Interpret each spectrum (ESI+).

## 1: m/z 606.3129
227.1320, int 9;
243.1268, int 5;
245.1424, int 21 "C15H19NO2+•";
253.1108, int 14 "C16H15NO2+•";
271.1216, int 100 "C16H17NO3+•";
272.1249, int 5;
289.1318, int 51 "C16H19NO4+•";
565.2876, int 13 "C26H45O13+ (loss of C2H3N)";
583.2986, int 20
Tentative composition C28H48NO13+. This scan alone may not settle the call. Estimated probability 0.86. RT = 327 s

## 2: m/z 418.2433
81.0701, int 17 "C6H9+";
107.0856, int 13 "C8H11+";
119.0856, int 22 "C9H11+";
121.1012, int 13 "C9H13+";
133.1013, int 14;
145.1013, int 19 "C11H13+";
147.1169, int 42 "C11H15+";
161.1326, int 47 "C12H17+";
203.1433, int 17 "C14H19O+";
221.1538, int 38 "C14H21O2+";
325.2524, int 85;
353.2480, int 24;
371.2585, int 100;
372.2618, int 13
C20H36NO8+; most likely C20H32O8 as [M+NH4]+. No structure assigned. Estimated probability 0.96. RT = 327 s

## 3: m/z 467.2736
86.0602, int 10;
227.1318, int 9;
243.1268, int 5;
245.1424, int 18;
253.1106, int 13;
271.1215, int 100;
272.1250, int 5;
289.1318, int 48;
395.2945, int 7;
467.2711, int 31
Tentative composition C27H40NaO5+. Another ion of the same compound would help confirm this. Some main peaks are unassigned, so the spectrum may be mixed. RT = 327 s

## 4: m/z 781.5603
93.0700, int 29 "C7H9+";
145.1014, int 40 "C11H13+";
309.2571, int 100 "C23H33+";
355.2639, int 78 "C24H35O2+";
373.2745, int 85 "C24H37O3+";
391.2845, int 27 "C24H39O4+";
427.2158, int 28;
429.2318, int 86;
445.2255, int 79;
446.2300, int 34;
447.2419, int 90;
467.2752, int 31;
468.2788, int 42;
741.4047, int 26
The ion is C48H77O8+. This scan alone may not settle the call. Estimated probability 0.97. RT = 325 s

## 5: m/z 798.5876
145.1012, int 12 "C11H13+";
149.1327, int 4 "C11H17+";
215.1796, int 4 "C16H23+";
309.2570, int 59 "C23H33+";
310.2606, int 5;
319.2416, int 4 "C24H31+";
337.2523, int 16 "C24H33O+";
355.2634, int 54 "C24H35O2+";
356.2669, int 4;
373.2740, int 83 "C24H37O3+";
374.2773, int 9;
391.2846, int 100 "C24H39O4+";
392.2879, int 10
Likely 12-Ketolithocholic acid, CC(CCC(=O)O)C1CCC2C3CCC4CC(O)CCC4(C)C3CC(=O)C12C or a close isomer (C24H38O4, [2M+NH4]+). Another ion of the same compound would help confirm this. Estimated probability 0.77. RT = 324 s

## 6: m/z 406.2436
67.0546, int 8 "C5H7+";
79.0544, int 11 "C6H7+";
81.0700, int 18 "C6H9+";
93.0699, int 35 "C7H9+";
107.0855, int 36 "C8H11+";
121.1012, int 21 "C9H13+";
147.1168, int 17 "C11H15+";
149.1326, int 100 "C11H17+";
209.1536, int 10 "C13H21O2+";
269.1743, int 12 "C15H25O4+";
325.2523, int 36;
353.2477, int 10;
371.2583, int 42;
389.2685, int 7
Tentative composition C19H36NO8+. Estimated probability 0.59. RT = 325 s

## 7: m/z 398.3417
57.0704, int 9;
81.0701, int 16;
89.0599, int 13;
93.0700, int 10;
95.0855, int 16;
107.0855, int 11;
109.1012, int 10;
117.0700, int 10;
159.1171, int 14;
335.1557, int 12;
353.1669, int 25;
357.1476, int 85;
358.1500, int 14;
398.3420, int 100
Tentative composition C27H44NO+. This scan alone may not settle the call. RT = 324 s

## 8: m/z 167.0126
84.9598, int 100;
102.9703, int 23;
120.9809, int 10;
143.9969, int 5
Reads as calcium adduct ion (CaC5H7N2O2+). Estimated probability 0.89. RT = 325 s

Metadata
Organism: Homo sapiens
Acquired on: Q Exactive
Study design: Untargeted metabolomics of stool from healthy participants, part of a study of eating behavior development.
Run details: clinical group: healthy; material: stool; extract: ethanol-water (9:1); method: C18 RP-UHPLC, Q Exactive, positive mode
Data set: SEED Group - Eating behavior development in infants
Tags: Metabolomics
Accession: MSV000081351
